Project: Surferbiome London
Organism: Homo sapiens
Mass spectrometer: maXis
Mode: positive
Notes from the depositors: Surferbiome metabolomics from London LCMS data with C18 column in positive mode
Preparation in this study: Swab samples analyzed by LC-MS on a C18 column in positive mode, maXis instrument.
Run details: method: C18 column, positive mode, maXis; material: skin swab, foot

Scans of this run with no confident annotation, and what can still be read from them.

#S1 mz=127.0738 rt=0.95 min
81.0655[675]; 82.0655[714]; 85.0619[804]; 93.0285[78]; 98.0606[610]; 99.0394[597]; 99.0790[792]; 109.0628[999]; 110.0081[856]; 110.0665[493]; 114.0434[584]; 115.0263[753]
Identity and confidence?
Neutral losses: H2O to 109.0628, CO to 99.0790, C2H2O to 85.0619. By mass alone: 98.0606 C5H8NO+, 82.0655 C5H8N+. No formula scored well. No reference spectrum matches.

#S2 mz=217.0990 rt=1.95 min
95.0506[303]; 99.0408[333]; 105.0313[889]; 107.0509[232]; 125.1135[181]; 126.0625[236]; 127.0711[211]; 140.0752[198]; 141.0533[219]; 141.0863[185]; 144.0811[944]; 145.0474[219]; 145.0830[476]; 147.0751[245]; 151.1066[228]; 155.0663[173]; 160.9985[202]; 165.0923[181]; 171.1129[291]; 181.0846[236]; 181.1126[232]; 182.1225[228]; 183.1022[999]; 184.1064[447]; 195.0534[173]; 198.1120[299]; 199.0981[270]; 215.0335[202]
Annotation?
By mass alone: 144.0811 C10H10N+. No formula scored well. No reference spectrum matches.

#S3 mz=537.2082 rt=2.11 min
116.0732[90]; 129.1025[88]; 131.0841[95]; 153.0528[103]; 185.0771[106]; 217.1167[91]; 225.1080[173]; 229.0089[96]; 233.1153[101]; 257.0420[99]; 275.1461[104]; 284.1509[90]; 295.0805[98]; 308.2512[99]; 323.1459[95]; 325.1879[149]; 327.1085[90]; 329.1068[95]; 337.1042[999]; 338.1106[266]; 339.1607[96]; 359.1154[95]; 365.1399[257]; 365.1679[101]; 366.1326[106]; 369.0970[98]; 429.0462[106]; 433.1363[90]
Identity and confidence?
By mass alone: 129.1025 C6H13N2O+. No formula scored well. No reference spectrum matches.

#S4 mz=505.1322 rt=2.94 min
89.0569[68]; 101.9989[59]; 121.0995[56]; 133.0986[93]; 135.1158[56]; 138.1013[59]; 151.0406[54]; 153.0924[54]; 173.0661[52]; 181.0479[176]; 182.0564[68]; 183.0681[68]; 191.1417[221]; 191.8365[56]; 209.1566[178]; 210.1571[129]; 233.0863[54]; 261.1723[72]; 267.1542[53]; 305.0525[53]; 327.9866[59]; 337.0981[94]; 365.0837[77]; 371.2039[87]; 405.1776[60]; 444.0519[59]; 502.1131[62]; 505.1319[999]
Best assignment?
Best ion formula, uncertain: C22H26NaO12+. Another ion of the same compound would help confirm this.

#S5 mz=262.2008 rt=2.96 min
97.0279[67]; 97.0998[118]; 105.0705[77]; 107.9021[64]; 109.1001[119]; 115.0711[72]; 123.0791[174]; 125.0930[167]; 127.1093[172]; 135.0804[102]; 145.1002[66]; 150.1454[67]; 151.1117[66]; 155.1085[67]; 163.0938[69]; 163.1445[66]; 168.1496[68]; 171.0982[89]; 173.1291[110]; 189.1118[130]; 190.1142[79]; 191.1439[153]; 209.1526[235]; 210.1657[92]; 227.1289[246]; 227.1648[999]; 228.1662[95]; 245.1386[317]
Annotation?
Best ion formula, uncertain: C13H28NO4+. This scan alone may not settle the call.

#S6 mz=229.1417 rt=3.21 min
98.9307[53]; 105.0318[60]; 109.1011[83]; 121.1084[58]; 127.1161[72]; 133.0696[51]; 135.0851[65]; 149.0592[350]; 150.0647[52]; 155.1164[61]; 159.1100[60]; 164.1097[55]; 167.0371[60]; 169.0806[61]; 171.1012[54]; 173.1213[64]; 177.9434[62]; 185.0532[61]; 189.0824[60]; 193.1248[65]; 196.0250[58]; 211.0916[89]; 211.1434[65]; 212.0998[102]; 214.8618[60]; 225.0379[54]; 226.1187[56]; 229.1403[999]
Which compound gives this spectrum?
By mass alone: 171.1012 C9H15O3+, 109.1011 C8H13+. No formula scored well. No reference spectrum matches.

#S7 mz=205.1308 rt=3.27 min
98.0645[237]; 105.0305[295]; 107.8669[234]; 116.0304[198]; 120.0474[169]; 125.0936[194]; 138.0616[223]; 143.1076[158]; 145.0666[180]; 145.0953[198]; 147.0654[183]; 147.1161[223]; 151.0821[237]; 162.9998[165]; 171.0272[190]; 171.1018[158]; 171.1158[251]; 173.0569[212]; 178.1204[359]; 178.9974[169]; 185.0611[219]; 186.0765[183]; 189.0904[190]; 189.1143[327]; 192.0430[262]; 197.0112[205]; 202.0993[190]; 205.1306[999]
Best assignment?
Best ion formula, uncertain: C10H18N2NaO+. Another ion of the same compound would help confirm this. Some main peaks are unassigned, so the spectrum may be mixed.

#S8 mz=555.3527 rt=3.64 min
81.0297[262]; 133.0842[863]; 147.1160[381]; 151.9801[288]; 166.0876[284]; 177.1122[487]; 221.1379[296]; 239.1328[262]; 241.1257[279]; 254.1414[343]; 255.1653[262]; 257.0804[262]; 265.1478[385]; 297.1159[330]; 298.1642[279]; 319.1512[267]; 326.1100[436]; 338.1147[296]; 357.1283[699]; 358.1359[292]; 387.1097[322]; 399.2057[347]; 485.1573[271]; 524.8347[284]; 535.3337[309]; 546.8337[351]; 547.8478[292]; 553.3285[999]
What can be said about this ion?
Best ion formula, uncertain: C26H47N6O7+. The call may need more than this one scan.
Peak formulas, by exact mass: 147.1160: C11H15+; 239.1328: C7H19N4O5+; 254.1414: C16H18N2O+•; 255.1653: C8H23N4O5+; 297.1159: C7H17N6O7+; 357.1283: C13H19N5O7+•; 358.1359: C13H20N5O7+

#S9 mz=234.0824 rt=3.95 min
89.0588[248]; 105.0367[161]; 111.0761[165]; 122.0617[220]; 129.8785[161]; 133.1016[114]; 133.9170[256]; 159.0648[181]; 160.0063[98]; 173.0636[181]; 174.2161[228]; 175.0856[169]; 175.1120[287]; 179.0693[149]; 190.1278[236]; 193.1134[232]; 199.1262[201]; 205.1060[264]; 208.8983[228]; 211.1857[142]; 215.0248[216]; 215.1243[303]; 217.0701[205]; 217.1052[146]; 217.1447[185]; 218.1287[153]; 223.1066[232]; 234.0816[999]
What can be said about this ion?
By mass alone: 89.0588 C4H9O2+. Possible markers: 89.0588 (polyethylene glycol unit). No formula scored well. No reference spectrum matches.

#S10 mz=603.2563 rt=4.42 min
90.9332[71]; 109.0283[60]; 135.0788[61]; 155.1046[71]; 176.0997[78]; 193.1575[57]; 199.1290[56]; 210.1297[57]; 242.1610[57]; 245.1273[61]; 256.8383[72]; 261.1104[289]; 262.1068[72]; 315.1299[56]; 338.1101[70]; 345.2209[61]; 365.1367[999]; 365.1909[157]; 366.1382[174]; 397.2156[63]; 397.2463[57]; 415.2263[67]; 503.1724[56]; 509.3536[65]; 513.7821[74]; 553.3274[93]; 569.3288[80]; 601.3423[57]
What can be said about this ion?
Best ion formula, uncertain: C33H40NaO9+.
Peak formulas, by exact mass: 109.0283: C6H5O2+; 155.1046: C7H16NaO2+; 193.1575: C13H21O+; 199.1290: C9H20NaO3+; 261.1104: C15H17O4+; 345.2209: C25H29O+; 365.1909: C18H30NaO6+; 397.2463: C27H34NaO+

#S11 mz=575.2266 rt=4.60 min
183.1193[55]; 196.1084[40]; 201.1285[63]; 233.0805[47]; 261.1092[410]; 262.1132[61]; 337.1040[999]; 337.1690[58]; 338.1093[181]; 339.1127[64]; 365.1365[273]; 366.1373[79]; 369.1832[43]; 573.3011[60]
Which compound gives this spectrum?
Likely formula C31H36O9 ([M+Na]+, ion C31H36NaO9+).
Peak formulas, by exact mass: 233.0805: C13H13O4+; 261.1092: C13H18NaO4+

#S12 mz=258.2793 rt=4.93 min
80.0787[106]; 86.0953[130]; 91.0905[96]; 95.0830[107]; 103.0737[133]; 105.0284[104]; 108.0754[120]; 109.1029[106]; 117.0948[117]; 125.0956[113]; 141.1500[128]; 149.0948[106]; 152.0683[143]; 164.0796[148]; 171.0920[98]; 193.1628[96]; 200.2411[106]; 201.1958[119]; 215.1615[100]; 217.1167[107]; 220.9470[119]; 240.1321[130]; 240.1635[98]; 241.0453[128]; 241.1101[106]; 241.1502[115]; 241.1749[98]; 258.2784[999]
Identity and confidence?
Best ion formula, uncertain: C16H36NO+. Some main peaks are unassigned, so the spectrum may be mixed.

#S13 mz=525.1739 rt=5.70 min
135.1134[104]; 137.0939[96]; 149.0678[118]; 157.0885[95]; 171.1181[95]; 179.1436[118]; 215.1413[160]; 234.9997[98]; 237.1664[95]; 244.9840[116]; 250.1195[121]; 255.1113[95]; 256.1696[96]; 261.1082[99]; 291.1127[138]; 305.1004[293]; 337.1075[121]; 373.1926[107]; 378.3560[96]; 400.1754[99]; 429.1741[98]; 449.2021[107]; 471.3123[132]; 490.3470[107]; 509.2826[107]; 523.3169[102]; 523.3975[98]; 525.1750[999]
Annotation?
Best ion formula, uncertain: C26H30NaO10+.

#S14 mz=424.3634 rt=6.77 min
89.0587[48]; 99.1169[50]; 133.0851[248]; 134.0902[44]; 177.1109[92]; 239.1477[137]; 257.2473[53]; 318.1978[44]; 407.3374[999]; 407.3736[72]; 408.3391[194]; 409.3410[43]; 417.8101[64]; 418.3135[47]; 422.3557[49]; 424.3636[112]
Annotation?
[M+NH4]+ of C22H46O6; probably Laureth-5, CCCCCCCCCCCCOCCOCCOCCOCCOCCO or a near isomer. Likely class: Organooxygen compounds.
Peak formulas, by exact mass: 99.1169: C7H15+; 239.1477: C10H23O6+; 407.3374: C22H47O6+ (loss of NH3); 424.3636: C22H50NO6+ (precursor)
Structure candidates for C22H46O6 [M+NH4]+, most likely first: 0.77 Laureth-5, CCCCCCCCCCCCOCCOCCOCCOCCOCCO; 0.03 CCCCCCCCC(C)CCOCCOCCOCCOCCOCCO; 0.20 not listed

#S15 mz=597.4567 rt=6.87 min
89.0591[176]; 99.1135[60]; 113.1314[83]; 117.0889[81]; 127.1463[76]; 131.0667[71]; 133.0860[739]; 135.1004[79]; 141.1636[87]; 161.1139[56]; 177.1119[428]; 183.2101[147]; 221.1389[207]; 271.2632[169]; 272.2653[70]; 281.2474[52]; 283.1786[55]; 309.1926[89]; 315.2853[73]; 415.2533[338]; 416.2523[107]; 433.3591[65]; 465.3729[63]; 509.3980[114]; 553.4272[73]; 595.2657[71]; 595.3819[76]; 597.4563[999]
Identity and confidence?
Likely formula C31H64O10 ([M+H]+, ion C31H65O10+).
Peak formulas, by exact mass: 89.0591: C4H9O2+; 113.1314: C8H17+; 133.0860: C6H13O3+; 135.1004: C6H15O3+; 141.1636: C10H21+; 177.1119: C8H17O4+; 183.2101: C13H27+; 271.2632: C17H35O2+; 281.2474: C18H33O2+; 415.2533: C18H39O10+; 553.4272: C29H61O9+ (loss of C2H4O); 597.4563: C31H65O10+ (precursor)
Structure candidates for C31H64O10 [M+H]+, most likely first: 0.35 CCCCCCCCCCCCCOCCOCCOCCOCCOCCOCCOCCOCCOCCO; 0.04 CCCCCCCCCCC(C)COCCOCCOCCOCCOCCOCCOCCOCCOCCO; 0.04 CC(C)CCCCCCCCCCOCCOCCOCCOCCOCCOCCOCCOCCOCCO; 0.03 CCCCCCCC(CCCCC)OCCOCCOCCOCCOCCOCCOCCOCCOCCO; 0.54 not listed
